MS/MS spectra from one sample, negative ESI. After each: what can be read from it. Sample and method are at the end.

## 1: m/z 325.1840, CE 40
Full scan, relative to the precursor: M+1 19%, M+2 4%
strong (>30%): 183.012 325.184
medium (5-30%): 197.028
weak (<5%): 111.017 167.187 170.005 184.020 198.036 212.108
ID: Tentatively 4-dodecan-6-ylbenzenesulfonic acid, CCCCCCC(CCCCC)c1ccc(S(=O)(=O)O)cc1 or a related isomer (C18H30O3S, [M-H]-). Likely class: Benzene and substituted derivatives. Retention 38 s.
Peaks:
  325.184 precursor
  197.028 C9H9O3S-
  184.020 C8H8O3S-•
  183.012 C8H7O3S-
Possible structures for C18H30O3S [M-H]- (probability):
  30% 4-dodecan-3-ylbenzenesulfonic acid, CCCCCCCCCC(CC)c1ccc(S(=O)(=O)O)cc1
  9% 4-dodecan-2-ylbenzenesulfonic acid, CCCCCCCCCCC(C)c1ccc(S(=O)(=O)O)cc1
  3% 4-dodecan-6-ylbenzenesulfonic acid, CCCCCCC(CCCCC)c1ccc(S(=O)(=O)O)cc1
  3% 4-(4,6,8-trimethylnonan-3-yl)benzenesulfonic acid, CCC(c1ccc(S(=O)(=O)O)cc1)C(C)CC(C)CC(C)C
  55% none of these

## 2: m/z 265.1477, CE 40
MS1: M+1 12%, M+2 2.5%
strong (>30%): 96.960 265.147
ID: Ion C12H25O4S-, likely [M-H]- of C12H26O4S; structure open. Likely class: Organic sulfuric acids and derivatives. Retention 35 s.
Peaks:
  265.147 precursor
  96.960 HO4S-
Possible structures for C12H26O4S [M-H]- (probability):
  30% Dodecyl sulfate, CCCCCCCCCCCCOS(=O)(=O)O
  5% dodecan-5-yl hydrogen sulfate, CCCCCCCC(CCCC)OS(=O)(=O)O
  4% 2-butyloctyl hydrogen sulfate, CCCCCCC(CCCC)COS(=O)(=O)O
  4% dodecan-4-yl hydrogen sulfate, CCCCCCCCC(CCC)OS(=O)(=O)O
  57% none of these

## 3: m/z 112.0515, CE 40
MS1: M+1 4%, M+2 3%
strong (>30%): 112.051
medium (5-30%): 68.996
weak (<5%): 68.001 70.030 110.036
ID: The ion is C4H6N3O-. Retention 33 s.

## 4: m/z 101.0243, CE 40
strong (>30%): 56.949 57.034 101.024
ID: The ion is C4H5O3-. A better scan would help confirm this. The spectrum may be mixed. Retention 46 s.
Peaks:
  101.024 precursor
  57.034 C3H5O-

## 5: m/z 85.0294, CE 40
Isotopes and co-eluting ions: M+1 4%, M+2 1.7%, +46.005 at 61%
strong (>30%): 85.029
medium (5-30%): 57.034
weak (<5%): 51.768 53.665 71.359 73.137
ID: Best ion formula, uncertain: C4H5O2-. Possibly formed in the source. Retention 34 s.

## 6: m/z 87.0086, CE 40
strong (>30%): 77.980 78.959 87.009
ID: The ion is C3H3O3-. This ion alone may not settle the call. The spectrum may be mixed. Retention 42 s.

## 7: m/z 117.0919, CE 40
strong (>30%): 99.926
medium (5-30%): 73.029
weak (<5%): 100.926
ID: Best ion formula, uncertain: C6H13O2-. The spectrum may be mixed. Retention 47 s.

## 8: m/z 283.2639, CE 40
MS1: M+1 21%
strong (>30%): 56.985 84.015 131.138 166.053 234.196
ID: The ion is C18H35O2-. Much of the strong signal is not assigned to this ion. Retention 37 s.

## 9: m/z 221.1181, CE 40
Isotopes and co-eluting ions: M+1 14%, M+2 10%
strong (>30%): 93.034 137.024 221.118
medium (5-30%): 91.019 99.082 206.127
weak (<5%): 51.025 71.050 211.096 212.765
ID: Tentatively Hexyl salicylate, CCCCCCOC(=O)c1ccccc1O or a related isomer (C13H18O3, [M-H]-). Likely class: Benzene and substituted derivatives. Retention 39 s.
Peaks:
  221.118 precursor
  137.024 C7H5O3-
  99.082 C6H11O-
  93.034 C6H5O-
Possible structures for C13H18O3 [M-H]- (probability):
  39% Hexyl salicylate, CCCCCCOC(=O)c1ccccc1O
  61% none of these

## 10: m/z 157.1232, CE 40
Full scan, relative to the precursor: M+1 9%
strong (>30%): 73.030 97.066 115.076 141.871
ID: Ion C9H17O2-, likely [M-H]- of C9H18O2; structure open. Retention 46 s.
Peaks:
  115.076 C6H11O2-
  97.066 C6H9O-
  73.030 C3H5O2-
Possible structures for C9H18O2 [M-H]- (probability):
  35% Hexyl propionate, CCCCCCOC(=O)CC
  65% none of these

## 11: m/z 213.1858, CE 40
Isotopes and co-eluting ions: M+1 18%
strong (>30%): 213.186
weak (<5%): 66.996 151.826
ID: Best ion formula, uncertain: C13H25O2-. A better scan would help confirm this. Retention 33 s.

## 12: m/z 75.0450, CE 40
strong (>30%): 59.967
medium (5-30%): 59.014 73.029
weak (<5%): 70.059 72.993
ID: Ion C3H7O2-, likely [M-H]- of C3H8O2; structure open. The spectrum may be mixed. Retention 44 s.

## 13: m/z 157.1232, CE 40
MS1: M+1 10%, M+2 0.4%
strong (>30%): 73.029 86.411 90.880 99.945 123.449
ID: Ion C9H17O2-, likely [M-H]- of C9H18O2; structure open. Much of the strong signal is not assigned to this ion. Retention 36 s.

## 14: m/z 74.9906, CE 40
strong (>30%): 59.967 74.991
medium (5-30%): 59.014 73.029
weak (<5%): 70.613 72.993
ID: Ion C2H3OS-, likely [M-H]- of C2H4OS; structure open. The spectrum may be mixed. Retention 43 s.
Possible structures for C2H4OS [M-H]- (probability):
  43% Thioacetic acid, CC(=O)S
  57% none of these

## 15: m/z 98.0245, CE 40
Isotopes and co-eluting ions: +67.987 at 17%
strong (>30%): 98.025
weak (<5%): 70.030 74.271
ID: Best ion formula, uncertain: C4H4NO2-. Possibly formed in the source. Retention 40 s.
Peaks:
  98.025 precursor
  70.030 C3H4NO-

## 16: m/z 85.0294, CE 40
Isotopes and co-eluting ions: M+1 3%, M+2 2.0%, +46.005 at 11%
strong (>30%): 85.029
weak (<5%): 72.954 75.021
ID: The ion is C4H5O2-. A better scan would help confirm this. Retention 45 s.

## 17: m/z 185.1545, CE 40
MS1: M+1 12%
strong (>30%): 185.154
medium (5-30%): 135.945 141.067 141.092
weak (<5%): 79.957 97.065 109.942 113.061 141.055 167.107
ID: Ion C11H21O2-, likely [M-H]- of C11H22O2; structure open. Retention 36 s.

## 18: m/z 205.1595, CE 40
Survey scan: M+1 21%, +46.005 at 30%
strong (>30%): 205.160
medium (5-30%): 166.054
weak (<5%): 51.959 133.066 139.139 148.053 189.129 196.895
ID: Ion C14H21O-, likely [M-H]- of C14H22O; structure open. Retention 40 s.

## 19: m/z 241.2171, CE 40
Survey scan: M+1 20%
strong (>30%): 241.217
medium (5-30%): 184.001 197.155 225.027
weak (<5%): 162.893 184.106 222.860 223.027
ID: Ion C15H29O2-, likely [M-H]- of C15H30O2; structure open. Retention 40 s.

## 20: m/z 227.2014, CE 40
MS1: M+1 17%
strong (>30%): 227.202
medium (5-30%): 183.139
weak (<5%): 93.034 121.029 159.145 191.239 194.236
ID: Ion C14H27O2-, likely [M-H]- of C14H28O2; structure open. Retention 46 s.

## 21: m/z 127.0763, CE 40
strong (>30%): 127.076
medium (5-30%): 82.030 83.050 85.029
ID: Ion C7H11O2-, likely [M-H]- of C7H12O2; structure open. The spectrum may be mixed. Retention 42 s.
Peaks:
  127.076 precursor
  85.029 C4H5O2-
  83.050 C5H7O-

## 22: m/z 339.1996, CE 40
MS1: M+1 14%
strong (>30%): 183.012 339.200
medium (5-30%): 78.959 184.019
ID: Best ion formula, uncertain: C19H31O3S-. Retention 45 s.
Peaks:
  339.200 precursor
  184.019 C8H8O3S-•
  183.012 C8H7O3S-
Possible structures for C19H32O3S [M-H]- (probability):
  16% 4-tridecan-3-ylbenzenesulfonic acid, CCCCCCCCCCC(CC)c1ccc(S(=O)(=O)O)cc1
  3% 4-(5-methyldodecan-3-yl)benzenesulfonic acid, CCCCCCCC(C)CC(CC)c1ccc(S(=O)(=O)O)cc1
  81% none of these

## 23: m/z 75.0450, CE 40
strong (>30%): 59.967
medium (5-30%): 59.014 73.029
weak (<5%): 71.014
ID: Ion C3H7O2-, likely [M-H]- of C3H8O2; structure open. The spectrum may be mixed. Retention 33 s.

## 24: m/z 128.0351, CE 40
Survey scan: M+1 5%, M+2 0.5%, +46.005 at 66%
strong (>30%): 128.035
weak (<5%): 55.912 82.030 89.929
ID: The ion is C5H6NO3-. Retention 43 s.

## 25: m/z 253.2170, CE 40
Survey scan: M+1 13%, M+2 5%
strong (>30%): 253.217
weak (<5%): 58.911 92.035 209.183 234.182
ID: The ion is C16H29O2-. Retention 40 s.

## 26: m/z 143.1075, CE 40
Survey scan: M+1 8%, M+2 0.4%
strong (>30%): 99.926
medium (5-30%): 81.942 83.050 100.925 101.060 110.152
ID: Ion C8H15O2-, likely [M-H]- of C8H16O2; structure open. Much of the strong signal is not assigned to this ion. Retention 39 s.

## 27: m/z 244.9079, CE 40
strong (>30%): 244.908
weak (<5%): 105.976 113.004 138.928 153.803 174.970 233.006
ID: Best ion formula, uncertain: C8Cl3N2O-. Retention 42 s.

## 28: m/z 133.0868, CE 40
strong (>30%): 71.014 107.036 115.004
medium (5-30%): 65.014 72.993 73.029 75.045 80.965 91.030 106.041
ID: Best ion formula, uncertain: C6H13O3-. The spectrum may be mixed. Retention 42 s.

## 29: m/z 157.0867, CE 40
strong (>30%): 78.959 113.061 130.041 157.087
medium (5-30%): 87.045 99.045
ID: The ion is C8H13O3-. The spectrum may be mixed. Retention 40 s.

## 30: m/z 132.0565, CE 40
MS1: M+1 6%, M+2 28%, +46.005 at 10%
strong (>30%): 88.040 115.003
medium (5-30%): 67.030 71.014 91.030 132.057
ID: Best ion formula, uncertain: C7H6N3-. Much of the strong signal is not assigned to this ion. Retention 34 s.

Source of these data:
Mass spectrometer: Thermo Q Exactive HF-X Orbitrap
Sample: run type: pooled QC; method: data-dependent MS/MS, negative mode; material: Brain; chromatography: HILIC; SeQuant ZIC- pHILIC (150 x 2.1mm,5um)
Study: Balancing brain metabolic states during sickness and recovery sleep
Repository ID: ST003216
